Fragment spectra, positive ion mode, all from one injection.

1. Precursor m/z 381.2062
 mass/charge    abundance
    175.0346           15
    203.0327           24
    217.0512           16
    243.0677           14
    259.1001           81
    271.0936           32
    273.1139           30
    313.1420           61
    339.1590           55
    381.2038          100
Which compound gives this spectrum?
Precursor loses C3H6 to 339.1590. Eluted at 8.7 min.

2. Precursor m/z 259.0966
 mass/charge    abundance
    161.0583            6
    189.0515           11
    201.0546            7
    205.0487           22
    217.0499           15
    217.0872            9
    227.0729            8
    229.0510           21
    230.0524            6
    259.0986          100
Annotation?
Precursor loses C2H2O to 217.0872, C3H6 to 217.0499. Eluted at 8.7 min.

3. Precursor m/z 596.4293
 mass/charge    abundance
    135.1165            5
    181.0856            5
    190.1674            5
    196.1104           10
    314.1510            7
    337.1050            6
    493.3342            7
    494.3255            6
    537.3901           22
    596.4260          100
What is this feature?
Fragments with one fitting formula: 135.1165 C10H15+. Ranked ion formulas (unconfirmed): C30H63NO8P+, score 0.23. Eluted at 8.7 min.

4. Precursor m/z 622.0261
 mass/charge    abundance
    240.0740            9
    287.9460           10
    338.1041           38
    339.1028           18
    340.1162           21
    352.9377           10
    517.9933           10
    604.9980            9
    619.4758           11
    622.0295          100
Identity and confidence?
Precursor loses NH3 to 604.9980. Eluted at 8.7 min.

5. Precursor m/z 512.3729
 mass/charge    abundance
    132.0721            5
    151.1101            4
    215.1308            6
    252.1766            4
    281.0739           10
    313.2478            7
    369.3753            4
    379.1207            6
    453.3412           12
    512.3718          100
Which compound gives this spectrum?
Ion formula probably C32H50NO4+. This scan alone may not settle the call. Eluted at 8.7 min.

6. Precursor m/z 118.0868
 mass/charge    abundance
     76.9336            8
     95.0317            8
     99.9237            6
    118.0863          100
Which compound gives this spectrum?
Ion formula probably C5H12NO2+. This scan alone may not settle the call. Eluted at 8.7 min.

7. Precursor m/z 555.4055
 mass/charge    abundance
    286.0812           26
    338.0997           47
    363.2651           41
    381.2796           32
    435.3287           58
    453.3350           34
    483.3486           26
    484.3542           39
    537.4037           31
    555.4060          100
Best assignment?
Ion formula probably C35H55O5+. This scan alone may not settle the call. Eluted at 8.7 min.

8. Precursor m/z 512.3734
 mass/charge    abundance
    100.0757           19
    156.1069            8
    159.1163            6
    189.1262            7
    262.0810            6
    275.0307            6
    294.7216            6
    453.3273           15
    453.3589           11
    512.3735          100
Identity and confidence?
Ion formula probably C32H50NO4+. This scan alone may not settle the call. Eluted at 8.8 min.

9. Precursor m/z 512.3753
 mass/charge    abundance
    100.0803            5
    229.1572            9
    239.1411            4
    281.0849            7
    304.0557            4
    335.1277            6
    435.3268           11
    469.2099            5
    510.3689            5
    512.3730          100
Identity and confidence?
Ion formula probably C32H50NO4+. This scan alone may not settle the call. Eluted at 8.8 min.

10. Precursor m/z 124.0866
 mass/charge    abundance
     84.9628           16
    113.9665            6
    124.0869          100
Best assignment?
Ion formula probably C6H10N3+. This scan alone may not settle the call. Eluted at 8.8 min.

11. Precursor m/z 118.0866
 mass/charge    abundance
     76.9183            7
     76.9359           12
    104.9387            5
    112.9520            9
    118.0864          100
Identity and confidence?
Ion formula probably C5H12NO2+. This scan alone may not settle the call. Eluted at 9.0 min.

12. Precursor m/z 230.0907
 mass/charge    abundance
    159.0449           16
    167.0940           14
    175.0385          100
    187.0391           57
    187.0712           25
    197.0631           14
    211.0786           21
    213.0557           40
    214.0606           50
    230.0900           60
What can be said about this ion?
Not annotated. Eluted at 9.0 min.

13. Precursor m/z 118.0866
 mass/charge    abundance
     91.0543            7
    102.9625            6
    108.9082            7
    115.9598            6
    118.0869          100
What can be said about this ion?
Composition C5H12NO2+; not identified further. Eluted at 9.0 min.

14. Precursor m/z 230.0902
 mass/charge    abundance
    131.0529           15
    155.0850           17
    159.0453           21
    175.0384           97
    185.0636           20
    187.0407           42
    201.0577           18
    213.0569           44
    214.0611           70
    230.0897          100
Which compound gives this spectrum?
Ion formula probably C14H13O3+. What was isolated is the M+1 isotope of that ion. Eluted at 9.0 min.

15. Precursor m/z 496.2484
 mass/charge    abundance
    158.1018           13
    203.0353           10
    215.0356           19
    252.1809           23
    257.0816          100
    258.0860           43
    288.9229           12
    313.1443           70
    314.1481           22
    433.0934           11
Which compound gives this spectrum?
Ranked ion formulas (unconfirmed): C24H38N3O6S+, score 0.09. Eluted at 9.1 min.

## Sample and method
Sample origin: Citrus sinensis
Acquired on: maXis 4G
Preparation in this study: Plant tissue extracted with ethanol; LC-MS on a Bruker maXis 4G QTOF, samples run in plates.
Sample: hlb disease rating: 4; genotype: rootstock: Swingle; health: Sick; strain: Valencia; material: Roots
Study: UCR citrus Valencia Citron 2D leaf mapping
